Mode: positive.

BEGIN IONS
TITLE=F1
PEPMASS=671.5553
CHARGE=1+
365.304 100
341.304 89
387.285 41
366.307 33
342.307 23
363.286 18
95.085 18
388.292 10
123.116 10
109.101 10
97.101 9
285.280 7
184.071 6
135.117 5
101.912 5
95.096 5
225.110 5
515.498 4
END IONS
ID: Best ion formula, uncertain: C41H76NaO5+. RT = 3881 s.
Assigned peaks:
  95.085 C7H11+
  97.101 C7H13+
  109.101 C8H13+
  123.116 C9H15+
  135.117 C10H15+
  225.110 C10H18NaO4+
  341.304 C21H41O3+
  363.286 C21H40NaO3+
  365.304 C23H41O3+
  387.285 C23H40NaO3+

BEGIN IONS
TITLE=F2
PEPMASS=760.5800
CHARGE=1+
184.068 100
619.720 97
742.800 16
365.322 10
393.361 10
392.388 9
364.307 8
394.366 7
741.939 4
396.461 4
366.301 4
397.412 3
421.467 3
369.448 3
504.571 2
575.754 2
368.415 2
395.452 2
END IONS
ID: The ion is C42H83NO8P+. Some main peaks are unassigned, so the spectrum may be mixed. RT = 3821 s

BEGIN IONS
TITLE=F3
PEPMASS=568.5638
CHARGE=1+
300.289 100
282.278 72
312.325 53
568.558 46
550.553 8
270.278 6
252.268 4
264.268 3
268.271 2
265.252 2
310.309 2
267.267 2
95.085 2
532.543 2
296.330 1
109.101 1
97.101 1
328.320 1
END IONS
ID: Probably Cer 36:0;O2, C36H73NO3, as [M+H]+. Confidence 0.79. RT = 3829 s.
Assigned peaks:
  252.268 C17H34N+
  270.278 C17H36NO+
  282.278 C18H36NO+
  300.289 C18H38NO2+
  312.325 C20H42NO+
  550.553 C36H72NO2+
  568.558 C36H74NO3+ (precursor)

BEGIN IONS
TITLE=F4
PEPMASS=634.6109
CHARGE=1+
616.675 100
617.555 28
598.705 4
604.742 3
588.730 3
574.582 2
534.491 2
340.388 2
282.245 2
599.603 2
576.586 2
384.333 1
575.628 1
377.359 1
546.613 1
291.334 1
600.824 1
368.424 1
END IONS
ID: The ion is C41H80NO3+. This scan alone may not settle the call. Some main peaks are unassigned, so the spectrum may be mixed. RT = 3814 s

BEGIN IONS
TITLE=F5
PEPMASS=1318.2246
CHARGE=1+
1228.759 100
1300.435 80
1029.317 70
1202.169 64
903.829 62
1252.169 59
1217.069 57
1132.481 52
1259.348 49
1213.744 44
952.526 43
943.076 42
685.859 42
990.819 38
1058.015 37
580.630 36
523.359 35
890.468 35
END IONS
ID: Best ion formula, uncertain: C84H162N2NaO6+. Another ion of the same compound would help confirm this. RT = 3871 s

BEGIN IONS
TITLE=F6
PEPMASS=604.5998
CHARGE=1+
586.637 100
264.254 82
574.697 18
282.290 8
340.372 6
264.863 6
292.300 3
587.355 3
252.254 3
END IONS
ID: The ion is C40H78NO2+. This scan alone may not settle the call. Some main peaks are unassigned, so the spectrum may be mixed. RT = 3864 s

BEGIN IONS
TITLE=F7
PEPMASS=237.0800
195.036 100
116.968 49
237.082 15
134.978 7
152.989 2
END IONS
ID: Likely calcium adduct ion: CaC8H21O3S+. Confidence 0.93. RT = 3885 s

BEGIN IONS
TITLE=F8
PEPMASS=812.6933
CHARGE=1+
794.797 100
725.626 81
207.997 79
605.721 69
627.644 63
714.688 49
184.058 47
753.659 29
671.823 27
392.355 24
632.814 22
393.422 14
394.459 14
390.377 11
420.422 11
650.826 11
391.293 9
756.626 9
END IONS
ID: The ion is C48H94NO8+. This scan alone may not settle the call. RT = 3848 s

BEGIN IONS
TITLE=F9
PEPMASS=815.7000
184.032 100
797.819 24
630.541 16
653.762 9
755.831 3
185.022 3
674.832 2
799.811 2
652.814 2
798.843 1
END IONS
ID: Best ion formula, uncertain: C47H96N2O6P+. This scan alone may not settle the call. RT = 3879 s

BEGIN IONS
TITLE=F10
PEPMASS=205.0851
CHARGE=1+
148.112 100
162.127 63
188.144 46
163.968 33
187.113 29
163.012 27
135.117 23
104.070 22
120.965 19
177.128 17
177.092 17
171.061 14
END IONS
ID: Best ion formula, uncertain: C12H13O3+. The call may need more than this one scan. RT = 3825 s

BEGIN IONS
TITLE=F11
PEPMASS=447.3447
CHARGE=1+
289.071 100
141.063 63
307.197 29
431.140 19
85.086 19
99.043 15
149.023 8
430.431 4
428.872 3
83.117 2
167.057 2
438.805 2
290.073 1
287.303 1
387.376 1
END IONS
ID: Best ion formula, uncertain: C28H47O4+. Some main peaks are unassigned, so the spectrum may be mixed. RT = 3833 s

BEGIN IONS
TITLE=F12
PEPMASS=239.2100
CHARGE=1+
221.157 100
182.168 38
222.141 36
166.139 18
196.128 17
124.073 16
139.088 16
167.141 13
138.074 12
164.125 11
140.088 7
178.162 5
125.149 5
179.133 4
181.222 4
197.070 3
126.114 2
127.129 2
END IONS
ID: The ion is C14H27N2O+. This scan alone may not settle the call. Some main peaks are unassigned, so the spectrum may be mixed. RT = 3883 s

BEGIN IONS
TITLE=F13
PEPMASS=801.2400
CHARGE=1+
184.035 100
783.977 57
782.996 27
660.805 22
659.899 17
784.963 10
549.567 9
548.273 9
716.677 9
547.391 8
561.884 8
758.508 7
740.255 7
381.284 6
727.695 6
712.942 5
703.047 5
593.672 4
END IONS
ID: Best ion formula, uncertain: C35H45O21+. RT = 3843 s

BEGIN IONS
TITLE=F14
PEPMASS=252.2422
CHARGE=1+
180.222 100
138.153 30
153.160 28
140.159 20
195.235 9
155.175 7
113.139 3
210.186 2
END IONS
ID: The ion is C15H30N3+. This scan alone may not settle the call. Some main peaks are unassigned, so the spectrum may be mixed. RT = 3857 s

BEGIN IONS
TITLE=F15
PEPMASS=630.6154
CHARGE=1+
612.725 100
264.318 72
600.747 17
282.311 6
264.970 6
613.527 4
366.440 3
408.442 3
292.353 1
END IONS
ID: The ion is C42H80NO2+. This scan alone may not settle the call. Some main peaks are unassigned, so the spectrum may be mixed. RT = 3859 s

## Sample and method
Organism: Homo sapiens
Mass spectrometer: LTQ Orbitrap Velos
Run details: treatment: mock infection; time: 12 h; material: primary human airway epithelial cells; extract: MPLEx chloroform/methanol, organic phase; method: lipidomics, positive mode, LTQ Orbitrap Velos, HSS T3 column
Project: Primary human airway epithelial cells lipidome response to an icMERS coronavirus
